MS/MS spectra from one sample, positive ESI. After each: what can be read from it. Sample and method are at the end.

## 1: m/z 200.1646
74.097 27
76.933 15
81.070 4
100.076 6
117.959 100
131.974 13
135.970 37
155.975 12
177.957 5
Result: The ion is C11H22NO2+. Much of the strong signal is not assigned to this ion. Elutes at 2.2 min.

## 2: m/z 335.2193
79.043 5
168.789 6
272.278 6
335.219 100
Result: Tentative composition C18H32NaO4+. Elutes at 2.2 min.

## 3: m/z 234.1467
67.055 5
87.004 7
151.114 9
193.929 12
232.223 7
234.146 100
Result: The ion is C12H21NNaO2+. Another ion of the same compound would help confirm this. Elutes at 2.2 min.

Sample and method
Mass spectrometer: Q Exactive
Study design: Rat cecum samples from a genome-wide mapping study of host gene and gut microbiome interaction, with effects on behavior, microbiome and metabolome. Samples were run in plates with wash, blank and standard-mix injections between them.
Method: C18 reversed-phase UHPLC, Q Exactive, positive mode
Run type: blank
Data set: SEED - Rat Cecum
Accession: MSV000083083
